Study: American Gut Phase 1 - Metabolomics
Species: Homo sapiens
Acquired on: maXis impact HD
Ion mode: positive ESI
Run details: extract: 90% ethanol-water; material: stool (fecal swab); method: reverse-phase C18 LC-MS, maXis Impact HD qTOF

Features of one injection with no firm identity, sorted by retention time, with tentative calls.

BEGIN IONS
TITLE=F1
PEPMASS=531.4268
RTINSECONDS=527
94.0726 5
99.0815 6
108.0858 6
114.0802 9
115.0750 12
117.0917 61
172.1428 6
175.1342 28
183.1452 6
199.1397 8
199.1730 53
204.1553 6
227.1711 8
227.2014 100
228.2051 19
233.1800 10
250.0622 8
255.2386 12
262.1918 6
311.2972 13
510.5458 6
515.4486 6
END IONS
Composition C30H59O7+; not identified further. A better scan would help confirm this.
Peaks:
115.0750: C6H11O2+
117.0917: C6H13O2+
227.2014: C14H27O2+

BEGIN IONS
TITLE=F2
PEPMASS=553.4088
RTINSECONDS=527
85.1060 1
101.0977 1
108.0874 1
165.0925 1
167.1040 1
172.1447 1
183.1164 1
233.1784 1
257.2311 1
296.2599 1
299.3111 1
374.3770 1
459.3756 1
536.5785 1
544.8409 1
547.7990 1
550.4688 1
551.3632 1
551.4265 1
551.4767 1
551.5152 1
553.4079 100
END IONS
Ion formula probably C30H58NaO7+. A better scan would help confirm this.

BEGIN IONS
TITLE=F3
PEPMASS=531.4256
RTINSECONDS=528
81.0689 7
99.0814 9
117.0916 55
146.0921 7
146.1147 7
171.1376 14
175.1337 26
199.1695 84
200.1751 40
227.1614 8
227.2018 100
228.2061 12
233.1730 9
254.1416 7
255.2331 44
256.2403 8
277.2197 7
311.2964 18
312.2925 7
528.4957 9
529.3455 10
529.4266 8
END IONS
Ion formula probably C30H59O7+. A better scan would help confirm this.

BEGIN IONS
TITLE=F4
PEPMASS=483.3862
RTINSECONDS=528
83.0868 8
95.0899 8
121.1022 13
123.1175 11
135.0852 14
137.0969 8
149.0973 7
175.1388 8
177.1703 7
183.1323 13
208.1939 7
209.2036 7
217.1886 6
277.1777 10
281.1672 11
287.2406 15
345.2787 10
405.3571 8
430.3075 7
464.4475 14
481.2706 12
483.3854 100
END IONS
Ion formula probably C32H51O3+. A better scan would help confirm this.

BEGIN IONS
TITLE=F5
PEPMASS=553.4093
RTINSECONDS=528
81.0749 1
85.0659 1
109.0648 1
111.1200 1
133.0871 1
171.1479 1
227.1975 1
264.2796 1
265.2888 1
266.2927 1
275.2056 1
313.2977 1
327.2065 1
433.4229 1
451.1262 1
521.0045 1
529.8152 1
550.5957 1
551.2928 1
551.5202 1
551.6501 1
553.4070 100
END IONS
Ion formula probably C30H58NaO7+. A better scan would help confirm this.

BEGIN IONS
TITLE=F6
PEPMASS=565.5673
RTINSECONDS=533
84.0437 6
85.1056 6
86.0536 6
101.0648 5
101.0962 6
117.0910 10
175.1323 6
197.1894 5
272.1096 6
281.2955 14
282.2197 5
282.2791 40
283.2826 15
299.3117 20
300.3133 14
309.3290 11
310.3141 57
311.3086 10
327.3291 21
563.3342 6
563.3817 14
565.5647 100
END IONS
Ion formula probably C36H73N2O2+.

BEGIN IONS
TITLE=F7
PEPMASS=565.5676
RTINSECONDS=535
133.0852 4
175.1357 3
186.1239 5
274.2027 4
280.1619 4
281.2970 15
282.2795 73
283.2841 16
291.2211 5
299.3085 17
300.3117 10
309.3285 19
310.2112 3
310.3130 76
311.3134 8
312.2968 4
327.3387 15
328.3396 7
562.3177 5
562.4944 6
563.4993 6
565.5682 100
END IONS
Composition C36H73N2O2+; not identified further. A better scan would help confirm this.

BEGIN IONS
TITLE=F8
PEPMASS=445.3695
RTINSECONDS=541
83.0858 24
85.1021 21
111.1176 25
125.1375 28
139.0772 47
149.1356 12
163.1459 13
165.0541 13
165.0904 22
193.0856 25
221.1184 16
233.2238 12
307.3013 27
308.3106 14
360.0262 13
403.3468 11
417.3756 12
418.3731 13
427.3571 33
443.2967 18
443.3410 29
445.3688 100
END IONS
Ion formula probably C29H49O3+. A better scan would help confirm this.

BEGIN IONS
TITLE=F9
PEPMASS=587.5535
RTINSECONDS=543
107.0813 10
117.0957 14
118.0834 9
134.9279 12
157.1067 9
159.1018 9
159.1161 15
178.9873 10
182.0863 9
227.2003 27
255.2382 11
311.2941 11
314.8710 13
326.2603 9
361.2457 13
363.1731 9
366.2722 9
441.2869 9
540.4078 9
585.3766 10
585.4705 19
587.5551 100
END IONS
Fragments with one fitting formula: 159.1161 C12H15+, 159.1018 C8H15O3+, 107.0813 C3H11N2O2+.

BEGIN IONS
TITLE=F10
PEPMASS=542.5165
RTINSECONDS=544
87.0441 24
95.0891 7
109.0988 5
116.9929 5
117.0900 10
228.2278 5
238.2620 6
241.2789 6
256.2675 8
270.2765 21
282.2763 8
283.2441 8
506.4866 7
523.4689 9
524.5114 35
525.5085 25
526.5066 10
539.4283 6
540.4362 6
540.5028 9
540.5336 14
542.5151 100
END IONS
Composition C33H68NO4+; not identified further. A better scan would help confirm this.

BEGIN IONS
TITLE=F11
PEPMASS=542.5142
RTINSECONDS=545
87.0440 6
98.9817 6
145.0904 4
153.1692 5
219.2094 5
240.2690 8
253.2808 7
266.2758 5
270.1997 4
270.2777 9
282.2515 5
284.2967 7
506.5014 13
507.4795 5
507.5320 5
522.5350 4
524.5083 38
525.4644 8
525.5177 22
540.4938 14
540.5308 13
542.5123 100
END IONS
Ion formula probably C33H68NO4+.

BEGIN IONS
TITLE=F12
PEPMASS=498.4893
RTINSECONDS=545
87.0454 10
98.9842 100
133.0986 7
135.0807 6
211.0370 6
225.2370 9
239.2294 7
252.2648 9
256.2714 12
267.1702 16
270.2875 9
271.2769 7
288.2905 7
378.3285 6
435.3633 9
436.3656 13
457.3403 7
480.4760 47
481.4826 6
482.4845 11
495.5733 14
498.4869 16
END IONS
Ion formula probably C31H64NO3+. Some main peaks are unassigned, so the spectrum may be mixed.

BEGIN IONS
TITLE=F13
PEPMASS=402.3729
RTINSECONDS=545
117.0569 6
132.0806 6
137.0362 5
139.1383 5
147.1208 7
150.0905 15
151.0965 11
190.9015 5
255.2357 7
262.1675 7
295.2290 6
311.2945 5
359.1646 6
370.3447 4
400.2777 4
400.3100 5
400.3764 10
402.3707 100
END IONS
Ion formula probably C27H48NO+. A better scan would help confirm this.

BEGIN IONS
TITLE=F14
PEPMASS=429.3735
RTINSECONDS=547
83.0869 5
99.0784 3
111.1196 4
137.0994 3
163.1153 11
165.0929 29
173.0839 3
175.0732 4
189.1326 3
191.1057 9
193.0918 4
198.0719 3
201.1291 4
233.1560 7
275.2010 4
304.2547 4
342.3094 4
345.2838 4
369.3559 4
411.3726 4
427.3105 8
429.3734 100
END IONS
Composition C29H49O2+; not identified further.

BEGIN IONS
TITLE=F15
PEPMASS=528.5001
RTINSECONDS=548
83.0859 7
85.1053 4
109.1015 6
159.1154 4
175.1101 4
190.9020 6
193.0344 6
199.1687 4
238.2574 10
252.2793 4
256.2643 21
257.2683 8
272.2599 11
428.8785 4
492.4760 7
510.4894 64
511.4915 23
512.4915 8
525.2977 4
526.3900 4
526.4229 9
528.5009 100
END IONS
Probably Cer 32:0;O3, C32H65NO4, as [M+H]+.
Peaks:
83.0859: C6H11+
109.1015: C8H13+
199.1687: C12H23O2+
256.2643: C16H34NO+
492.4760: C32H62NO2+ (loss of 2 H2O)
510.4894: C32H64NO3+ (loss of H2O)
528.5009: C32H66NO4+ precursor

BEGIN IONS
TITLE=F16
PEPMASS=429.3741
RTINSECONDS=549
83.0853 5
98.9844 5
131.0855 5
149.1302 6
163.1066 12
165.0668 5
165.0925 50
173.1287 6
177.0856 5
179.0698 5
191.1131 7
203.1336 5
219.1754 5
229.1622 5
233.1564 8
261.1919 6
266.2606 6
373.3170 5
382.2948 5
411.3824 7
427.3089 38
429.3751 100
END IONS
Fragments with one fitting formula: 163.1066 C6H15N2O3+, 131.0855 C10H11+, 83.0853 C6H11+.

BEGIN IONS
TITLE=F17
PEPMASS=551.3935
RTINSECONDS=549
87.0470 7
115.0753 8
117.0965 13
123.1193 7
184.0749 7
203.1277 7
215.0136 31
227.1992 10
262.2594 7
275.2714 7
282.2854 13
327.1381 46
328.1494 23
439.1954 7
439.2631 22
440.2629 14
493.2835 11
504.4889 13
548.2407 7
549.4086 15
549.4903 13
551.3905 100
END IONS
Ion formula probably C30H56NaO7+. A better scan would help confirm this.

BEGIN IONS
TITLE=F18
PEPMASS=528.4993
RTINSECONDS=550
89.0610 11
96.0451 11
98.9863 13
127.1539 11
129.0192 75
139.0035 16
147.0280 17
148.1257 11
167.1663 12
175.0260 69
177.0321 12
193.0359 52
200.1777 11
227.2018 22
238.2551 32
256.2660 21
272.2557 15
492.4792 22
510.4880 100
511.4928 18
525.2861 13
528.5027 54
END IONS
Precursor loses H2O to 510.4880, 2 H2O to 492.4792. Fragments with one fitting formula: 96.0451 C5H6NO+.

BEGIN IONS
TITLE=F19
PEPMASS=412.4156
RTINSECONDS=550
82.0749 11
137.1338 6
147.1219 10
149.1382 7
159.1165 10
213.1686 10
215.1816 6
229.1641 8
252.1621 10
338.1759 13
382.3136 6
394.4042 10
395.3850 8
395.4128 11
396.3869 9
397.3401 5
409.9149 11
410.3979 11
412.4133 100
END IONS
Ion formula probably C26H54NO2+. A better scan would help confirm this.

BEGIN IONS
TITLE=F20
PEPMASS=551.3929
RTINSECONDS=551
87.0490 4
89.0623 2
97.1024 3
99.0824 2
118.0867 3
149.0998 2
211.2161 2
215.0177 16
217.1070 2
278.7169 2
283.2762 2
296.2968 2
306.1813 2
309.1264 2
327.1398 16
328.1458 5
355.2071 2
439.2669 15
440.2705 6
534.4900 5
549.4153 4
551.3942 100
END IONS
Ion formula probably C30H56NaO7+.

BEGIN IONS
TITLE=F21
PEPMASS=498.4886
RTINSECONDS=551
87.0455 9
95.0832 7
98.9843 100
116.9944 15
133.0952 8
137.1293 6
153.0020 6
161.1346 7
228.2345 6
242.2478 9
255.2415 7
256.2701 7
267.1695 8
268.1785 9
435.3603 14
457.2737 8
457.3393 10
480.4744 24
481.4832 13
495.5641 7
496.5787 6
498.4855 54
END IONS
Ion formula probably C31H64NO3+. Some main peaks are unassigned, so the spectrum may be mixed.

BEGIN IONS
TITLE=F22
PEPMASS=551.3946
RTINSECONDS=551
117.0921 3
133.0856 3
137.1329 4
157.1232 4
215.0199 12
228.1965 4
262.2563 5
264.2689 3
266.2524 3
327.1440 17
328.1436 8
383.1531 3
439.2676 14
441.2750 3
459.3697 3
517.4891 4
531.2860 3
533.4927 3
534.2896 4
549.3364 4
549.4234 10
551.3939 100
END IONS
Ion formula probably C30H56NaO7+. A better scan would help confirm this.
